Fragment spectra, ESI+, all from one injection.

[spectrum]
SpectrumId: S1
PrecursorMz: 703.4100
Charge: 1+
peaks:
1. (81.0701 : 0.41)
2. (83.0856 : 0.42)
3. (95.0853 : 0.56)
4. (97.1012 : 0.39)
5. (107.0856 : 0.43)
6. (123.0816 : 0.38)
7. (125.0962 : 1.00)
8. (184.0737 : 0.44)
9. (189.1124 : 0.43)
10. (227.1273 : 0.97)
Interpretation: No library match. No confident formula. By mass alone: 123.0816 C8H11O+, 107.0856 C8H11+, 97.1012 C7H13+, 83.0856 C6H11+, 81.0701 C6H9+. Observed at 4.9 min.

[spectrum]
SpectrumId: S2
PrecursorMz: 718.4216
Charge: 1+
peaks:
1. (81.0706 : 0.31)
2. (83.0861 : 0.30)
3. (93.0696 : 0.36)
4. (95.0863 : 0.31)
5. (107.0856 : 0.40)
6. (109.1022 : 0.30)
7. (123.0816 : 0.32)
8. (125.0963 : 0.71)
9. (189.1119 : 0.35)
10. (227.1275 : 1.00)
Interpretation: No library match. No confident formula. By mass alone: 123.0816 C8H11O+, 109.1022 C8H13+, 107.0856 C8H11+, 95.0863 C7H11+, 83.0861 C6H11+, 81.0706 C6H9+. Observed at 4.9 min.

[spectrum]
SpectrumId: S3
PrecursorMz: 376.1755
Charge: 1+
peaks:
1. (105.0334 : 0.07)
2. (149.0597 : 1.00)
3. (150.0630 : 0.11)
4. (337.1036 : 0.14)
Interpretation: Likely Triethylene glycol dibenzoate, O=C(OCCOCCOCCOC(=O)c1ccccc1)c1ccccc1 (C20H22O6, [M+NH4]+). Confidence 0.89. Observed at 5.0 min.
Possible structures for C20H22O6 [M+NH4]+ (probability): 0.89 Triethylene glycol dibenzoate, O=C(OCCOCCOCCOC(=O)c1ccccc1)c1ccccc1; 0.11 something else

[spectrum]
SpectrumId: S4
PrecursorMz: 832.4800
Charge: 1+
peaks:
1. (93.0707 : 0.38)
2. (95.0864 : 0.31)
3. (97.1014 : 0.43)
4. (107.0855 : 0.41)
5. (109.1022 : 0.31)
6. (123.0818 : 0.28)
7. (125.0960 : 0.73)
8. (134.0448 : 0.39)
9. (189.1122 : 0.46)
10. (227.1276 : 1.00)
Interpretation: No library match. No confident formula. By mass alone: 123.0818 C8H11O+, 109.1022 C8H13+, 107.0855 C8H11+, 97.1014 C7H13+, 95.0864 C7H11+, 93.0707 C7H9+. Observed at 5.0 min.

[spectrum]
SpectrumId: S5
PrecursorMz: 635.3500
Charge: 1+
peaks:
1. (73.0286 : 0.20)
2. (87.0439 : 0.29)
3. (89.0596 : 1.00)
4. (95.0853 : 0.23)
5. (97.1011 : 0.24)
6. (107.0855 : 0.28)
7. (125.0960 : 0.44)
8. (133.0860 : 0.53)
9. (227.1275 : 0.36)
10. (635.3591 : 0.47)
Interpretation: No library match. No confident formula. By mass alone: 107.0855 C8H11+, 97.1011 C7H13+, 89.0596 C4H9O2+, 87.0439 C4H7O2+, 73.0286 C3H5O2+. Possible markers: 89.0596 (polyethylene glycol unit). Observed at 5.0 min.

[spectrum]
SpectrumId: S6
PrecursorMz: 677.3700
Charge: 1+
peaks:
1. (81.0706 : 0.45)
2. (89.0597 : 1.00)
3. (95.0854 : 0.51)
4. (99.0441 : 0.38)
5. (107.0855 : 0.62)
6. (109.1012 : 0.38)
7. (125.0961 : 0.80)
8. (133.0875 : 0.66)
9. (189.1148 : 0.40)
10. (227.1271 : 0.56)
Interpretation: C31H58NaO14+; most likely C31H58O14 as [M+Na]+. No structure assigned. This ion alone may not settle the call. Confidence 0.74. Observed at 5.1 min.

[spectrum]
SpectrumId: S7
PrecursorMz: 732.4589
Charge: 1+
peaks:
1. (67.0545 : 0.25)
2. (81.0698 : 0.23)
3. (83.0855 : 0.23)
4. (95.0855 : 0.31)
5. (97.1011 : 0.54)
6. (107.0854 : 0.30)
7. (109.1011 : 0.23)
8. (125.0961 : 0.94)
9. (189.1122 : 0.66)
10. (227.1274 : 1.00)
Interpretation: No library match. Ranked ion formulas (unconfirmed): C41H67NO8P+ 0.23. By mass alone: 109.1011 C8H13+, 107.0854 C8H11+, 97.1011 C7H13+, 95.0855 C7H11+, 83.0855 C6H11+, 81.0698 C6H9+, 67.0545 C5H7+. Observed at 5.1 min.

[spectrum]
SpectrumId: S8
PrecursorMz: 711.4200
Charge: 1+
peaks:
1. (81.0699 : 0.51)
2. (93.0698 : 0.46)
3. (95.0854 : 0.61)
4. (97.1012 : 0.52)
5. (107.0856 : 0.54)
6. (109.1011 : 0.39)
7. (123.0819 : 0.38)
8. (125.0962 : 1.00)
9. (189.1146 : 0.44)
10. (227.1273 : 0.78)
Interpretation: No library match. No confident formula. By mass alone: 123.0819 C8H11O+, 109.1011 C8H13+, 107.0856 C8H11+, 97.1012 C7H13+, 95.0854 C7H11+, 93.0698 C7H9+, 81.0699 C6H9+. Observed at 5.1 min.

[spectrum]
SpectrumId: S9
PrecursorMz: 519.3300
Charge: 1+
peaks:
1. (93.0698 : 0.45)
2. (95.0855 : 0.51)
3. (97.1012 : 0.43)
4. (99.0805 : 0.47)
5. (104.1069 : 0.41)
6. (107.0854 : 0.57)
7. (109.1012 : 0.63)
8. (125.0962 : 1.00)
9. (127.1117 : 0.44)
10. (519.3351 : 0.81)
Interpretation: Tentative composition C30H47O7+. The call may need more than this one scan. Confidence 0.60. Observed at 5.1 min.

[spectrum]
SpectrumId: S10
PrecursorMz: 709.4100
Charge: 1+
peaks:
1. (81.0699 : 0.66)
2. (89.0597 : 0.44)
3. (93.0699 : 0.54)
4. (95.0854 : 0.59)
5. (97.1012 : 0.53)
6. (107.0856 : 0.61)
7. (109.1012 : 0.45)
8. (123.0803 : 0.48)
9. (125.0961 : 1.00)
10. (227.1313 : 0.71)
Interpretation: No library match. No confident formula. By mass alone: 109.1012 C8H13+, 107.0856 C8H11+, 97.1012 C7H13+, 95.0854 C7H11+, 93.0699 C7H9+, 89.0597 C4H9O2+, 81.0699 C6H9+. Possible markers: 89.0597 (polyethylene glycol unit). Observed at 5.2 min.

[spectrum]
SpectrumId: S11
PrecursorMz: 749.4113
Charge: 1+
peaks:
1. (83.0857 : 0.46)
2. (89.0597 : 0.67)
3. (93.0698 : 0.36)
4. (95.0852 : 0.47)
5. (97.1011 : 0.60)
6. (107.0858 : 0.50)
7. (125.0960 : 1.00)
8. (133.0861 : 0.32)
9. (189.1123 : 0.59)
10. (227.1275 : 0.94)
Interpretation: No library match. Ranked ion formulas (unconfirmed): C40H61O13+ 0.20. By mass alone: 107.0858 C8H11+, 97.1011 C7H13+, 93.0698 C7H9+, 89.0597 C4H9O2+, 83.0857 C6H11+. Possible markers: 89.0597 (polyethylene glycol unit). Observed at 5.2 min.

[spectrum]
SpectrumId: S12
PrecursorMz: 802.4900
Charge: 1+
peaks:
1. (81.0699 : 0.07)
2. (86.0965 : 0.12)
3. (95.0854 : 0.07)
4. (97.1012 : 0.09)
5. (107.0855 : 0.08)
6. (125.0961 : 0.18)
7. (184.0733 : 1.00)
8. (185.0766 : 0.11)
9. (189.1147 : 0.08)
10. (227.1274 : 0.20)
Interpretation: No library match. No confident formula. By mass alone: 107.0855 C8H11+, 97.1012 C7H13+, 95.0854 C7H11+, 86.0965 C5H12N+, 81.0699 C6H9+. Observed at 5.2 min.

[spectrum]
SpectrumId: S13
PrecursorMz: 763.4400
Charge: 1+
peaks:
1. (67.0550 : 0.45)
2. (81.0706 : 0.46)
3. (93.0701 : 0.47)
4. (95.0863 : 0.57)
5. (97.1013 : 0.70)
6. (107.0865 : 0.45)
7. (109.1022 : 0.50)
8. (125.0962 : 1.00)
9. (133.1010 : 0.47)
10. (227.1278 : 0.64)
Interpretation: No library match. No confident formula. By mass alone: 133.1010 C10H13+, 109.1022 C8H13+, 107.0865 C8H11+, 97.1013 C7H13+, 95.0863 C7H11+, 93.0701 C7H9+, 81.0706 C6H9+, 67.0550 C5H7+. Observed at 5.3 min.

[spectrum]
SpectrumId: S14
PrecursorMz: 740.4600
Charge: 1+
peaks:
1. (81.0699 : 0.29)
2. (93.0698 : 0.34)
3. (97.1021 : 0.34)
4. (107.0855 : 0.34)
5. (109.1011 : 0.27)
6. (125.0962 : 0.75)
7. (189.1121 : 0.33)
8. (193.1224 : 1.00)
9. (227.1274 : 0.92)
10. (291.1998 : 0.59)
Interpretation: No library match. No confident formula. By mass alone: 109.1011 C8H13+, 107.0855 C8H11+, 97.1021 C7H13+, 93.0698 C7H9+, 81.0699 C6H9+. Observed at 5.4 min.

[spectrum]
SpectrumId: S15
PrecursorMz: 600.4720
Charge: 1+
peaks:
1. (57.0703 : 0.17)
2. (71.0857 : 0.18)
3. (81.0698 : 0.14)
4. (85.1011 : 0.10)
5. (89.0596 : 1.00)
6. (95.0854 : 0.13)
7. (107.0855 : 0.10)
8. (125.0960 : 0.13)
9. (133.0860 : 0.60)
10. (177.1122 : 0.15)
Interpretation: Likely Polidocanol, CCCCCCCCCCCCOCCOCCOCCOCCOCCOCCOCCOCCOCCO or a close isomer (C30H62O10, [M+NH4]+). A better scan would help confirm this. Confidence 0.75. Observed at 5.4 min.
Possible structures for C30H62O10 [M+NH4]+ (probability): 0.75 Polidocanol, CCCCCCCCCCCCOCCOCCOCCOCCOCCOCCOCCOCCOCCO; 0.25 something else

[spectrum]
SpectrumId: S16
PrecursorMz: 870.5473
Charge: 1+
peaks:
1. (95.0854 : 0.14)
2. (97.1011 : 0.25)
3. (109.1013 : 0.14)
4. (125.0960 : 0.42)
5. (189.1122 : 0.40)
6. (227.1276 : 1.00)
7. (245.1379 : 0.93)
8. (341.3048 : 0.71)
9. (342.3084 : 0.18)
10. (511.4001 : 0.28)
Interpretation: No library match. No confident formula. By mass alone: 109.1013 C8H13+, 97.1011 C7H13+, 95.0854 C7H11+. Observed at 5.5 min.

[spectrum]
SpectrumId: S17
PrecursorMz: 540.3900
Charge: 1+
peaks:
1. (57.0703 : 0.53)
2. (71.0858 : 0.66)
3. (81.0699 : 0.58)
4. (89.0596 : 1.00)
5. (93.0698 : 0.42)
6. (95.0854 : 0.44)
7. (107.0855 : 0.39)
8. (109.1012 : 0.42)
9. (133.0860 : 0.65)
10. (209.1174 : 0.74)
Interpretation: Tentative composition C30H54NO7+. A better scan would help confirm this. Confidence 0.65. Observed at 5.5 min.

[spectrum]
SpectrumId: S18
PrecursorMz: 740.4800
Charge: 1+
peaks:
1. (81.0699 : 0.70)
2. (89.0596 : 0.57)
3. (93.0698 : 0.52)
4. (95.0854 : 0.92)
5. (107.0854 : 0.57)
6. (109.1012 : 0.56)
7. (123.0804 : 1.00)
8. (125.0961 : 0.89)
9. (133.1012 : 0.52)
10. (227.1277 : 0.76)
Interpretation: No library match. No confident formula. By mass alone: 133.1012 C10H13+, 109.1012 C8H13+, 93.0698 C7H9+, 89.0596 C4H9O2+, 81.0699 C6H9+. Possible markers: 89.0596 (polyethylene glycol unit). Observed at 5.5 min.

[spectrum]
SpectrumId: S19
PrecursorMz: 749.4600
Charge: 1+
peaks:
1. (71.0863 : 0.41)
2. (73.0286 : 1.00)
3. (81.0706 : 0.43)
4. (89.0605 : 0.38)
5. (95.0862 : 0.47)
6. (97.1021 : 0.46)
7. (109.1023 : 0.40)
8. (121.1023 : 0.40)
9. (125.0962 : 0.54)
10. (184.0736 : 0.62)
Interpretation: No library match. No confident formula. By mass alone: 121.1023 C9H13+, 109.1023 C8H13+, 97.1021 C7H13+, 95.0862 C7H11+, 89.0605 C4H9O2+, 81.0706 C6H9+, 73.0286 C3H5O2+, 71.0863 C5H11+. Possible markers: 89.0605 (polyethylene glycol unit). Observed at 5.5 min.

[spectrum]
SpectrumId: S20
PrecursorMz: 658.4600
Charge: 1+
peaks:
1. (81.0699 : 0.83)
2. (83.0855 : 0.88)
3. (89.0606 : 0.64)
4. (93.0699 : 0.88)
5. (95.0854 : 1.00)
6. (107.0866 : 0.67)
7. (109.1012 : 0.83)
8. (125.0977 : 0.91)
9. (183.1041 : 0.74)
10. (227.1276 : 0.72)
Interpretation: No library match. No confident formula. By mass alone: 109.1012 C8H13+, 107.0866 C8H11+, 95.0854 C7H11+, 93.0699 C7H9+, 89.0606 C4H9O2+, 83.0855 C6H11+, 81.0699 C6H9+. Possible markers: 89.0606 (polyethylene glycol unit). Observed at 5.6 min.

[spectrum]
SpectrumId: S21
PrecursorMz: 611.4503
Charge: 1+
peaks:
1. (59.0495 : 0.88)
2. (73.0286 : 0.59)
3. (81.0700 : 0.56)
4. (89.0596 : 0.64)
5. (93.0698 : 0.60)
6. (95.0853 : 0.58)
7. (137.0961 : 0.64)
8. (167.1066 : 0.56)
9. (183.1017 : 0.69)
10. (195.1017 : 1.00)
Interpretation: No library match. Ranked ion formulas (unconfirmed): C35H63O8+ 0.41. By mass alone: 93.0698 C7H9+, 89.0596 C4H9O2+, 81.0700 C6H9+, 73.0286 C3H5O2+, 59.0495 C3H7O+. Possible markers: 89.0596 (polyethylene glycol unit). Observed at 5.6 min.

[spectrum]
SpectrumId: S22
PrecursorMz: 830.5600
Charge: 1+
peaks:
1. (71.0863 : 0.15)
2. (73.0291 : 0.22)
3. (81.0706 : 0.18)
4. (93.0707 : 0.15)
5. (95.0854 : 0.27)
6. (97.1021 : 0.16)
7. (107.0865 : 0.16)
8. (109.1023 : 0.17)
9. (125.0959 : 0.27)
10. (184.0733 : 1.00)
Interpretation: Tentative composition C46H82NNaO8P+. Likely class: Glycerophospholipids. A better scan would help confirm this. Confidence 0.88. Observed at 5.7 min.

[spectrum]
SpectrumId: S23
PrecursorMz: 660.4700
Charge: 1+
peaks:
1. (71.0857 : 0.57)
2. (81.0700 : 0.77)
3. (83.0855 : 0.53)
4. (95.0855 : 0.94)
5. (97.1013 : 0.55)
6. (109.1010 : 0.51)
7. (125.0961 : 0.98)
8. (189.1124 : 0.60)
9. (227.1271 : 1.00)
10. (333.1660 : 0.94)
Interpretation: Ion formula C35H66NO10+; adduct and structure open. Likely class: Glycerolipids. A better scan would help confirm this. Confidence 0.96. Observed at 5.7 min.

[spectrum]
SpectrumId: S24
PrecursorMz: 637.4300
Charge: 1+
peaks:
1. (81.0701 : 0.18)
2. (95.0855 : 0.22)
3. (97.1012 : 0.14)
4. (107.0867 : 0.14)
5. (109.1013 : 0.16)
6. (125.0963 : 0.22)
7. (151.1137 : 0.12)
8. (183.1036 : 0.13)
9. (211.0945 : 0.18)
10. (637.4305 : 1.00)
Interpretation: Tentative composition C36H61O9+. Confidence 0.61. Observed at 5.7 min.

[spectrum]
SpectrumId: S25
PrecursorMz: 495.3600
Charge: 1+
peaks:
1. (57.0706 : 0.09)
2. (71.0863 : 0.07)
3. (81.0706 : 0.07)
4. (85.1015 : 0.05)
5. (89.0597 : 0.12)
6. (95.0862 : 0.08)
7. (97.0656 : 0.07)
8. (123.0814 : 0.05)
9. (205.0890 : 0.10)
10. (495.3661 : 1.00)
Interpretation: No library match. No confident formula. By mass alone: 123.0814 C8H11O+, 95.0862 C7H11+, 89.0597 C4H9O2+, 85.1015 C6H13+, 81.0706 C6H9+, 71.0863 C5H11+, 57.0706 C4H9+. Possible markers: 89.0597 (polyethylene glycol unit). Observed at 5.7 min.

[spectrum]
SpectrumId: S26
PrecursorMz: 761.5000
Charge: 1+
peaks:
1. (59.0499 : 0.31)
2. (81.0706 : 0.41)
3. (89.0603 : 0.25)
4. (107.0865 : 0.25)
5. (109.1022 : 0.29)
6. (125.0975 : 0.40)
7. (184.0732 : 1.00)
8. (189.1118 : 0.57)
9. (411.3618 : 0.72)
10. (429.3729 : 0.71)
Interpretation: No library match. No confident formula. By mass alone: 125.0975 C8H13O+, 109.1022 C8H13+, 107.0865 C8H11+, 89.0603 C4H9O2+, 81.0706 C6H9+, 59.0499 C3H7O+. Possible markers: 89.0603 (polyethylene glycol unit). Observed at 5.7 min.

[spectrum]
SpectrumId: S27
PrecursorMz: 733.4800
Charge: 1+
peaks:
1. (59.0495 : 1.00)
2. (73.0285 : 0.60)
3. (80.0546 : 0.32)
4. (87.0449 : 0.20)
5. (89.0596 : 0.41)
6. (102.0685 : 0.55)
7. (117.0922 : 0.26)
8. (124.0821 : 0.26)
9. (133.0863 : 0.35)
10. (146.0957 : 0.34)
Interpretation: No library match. No confident formula. By mass alone: 117.0922 C6H13O2+, 89.0596 C4H9O2+, 87.0449 C4H7O2+, 73.0285 C3H5O2+, 59.0495 C3H7O+. Possible markers: 89.0596 (polyethylene glycol unit). Observed at 5.8 min.

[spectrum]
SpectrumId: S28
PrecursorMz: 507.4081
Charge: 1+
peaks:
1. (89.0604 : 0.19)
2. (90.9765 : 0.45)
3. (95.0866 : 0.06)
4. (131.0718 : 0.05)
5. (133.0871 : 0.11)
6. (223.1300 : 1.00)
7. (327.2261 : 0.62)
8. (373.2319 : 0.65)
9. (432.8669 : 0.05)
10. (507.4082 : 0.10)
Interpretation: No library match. No confident formula. By mass alone: 95.0866 C7H11+, 89.0604 C4H9O2+. Possible markers: 89.0604 (polyethylene glycol unit). Observed at 6.0 min.

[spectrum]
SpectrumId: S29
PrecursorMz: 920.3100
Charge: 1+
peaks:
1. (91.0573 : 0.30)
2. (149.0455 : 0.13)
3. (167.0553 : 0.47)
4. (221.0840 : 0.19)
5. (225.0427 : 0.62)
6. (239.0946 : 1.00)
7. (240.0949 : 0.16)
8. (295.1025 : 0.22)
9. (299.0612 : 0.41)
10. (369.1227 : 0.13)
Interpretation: Likely siloxane background ion. Confidence 0.95. Observed at 6.1 min.

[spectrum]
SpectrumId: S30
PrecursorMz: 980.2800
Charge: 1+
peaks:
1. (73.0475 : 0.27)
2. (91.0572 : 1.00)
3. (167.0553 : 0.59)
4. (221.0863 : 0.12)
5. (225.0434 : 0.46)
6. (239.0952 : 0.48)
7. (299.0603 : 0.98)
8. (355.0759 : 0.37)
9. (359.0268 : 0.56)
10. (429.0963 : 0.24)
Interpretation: Likely siloxane background ion. Confidence 0.95. Observed at 6.2 min.

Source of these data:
Species: Homo sapiens
Acquired on: Q Exactive
Preparation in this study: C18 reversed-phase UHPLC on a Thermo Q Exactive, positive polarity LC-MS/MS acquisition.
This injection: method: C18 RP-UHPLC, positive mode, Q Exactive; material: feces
Dataset: ONR HumanStudy
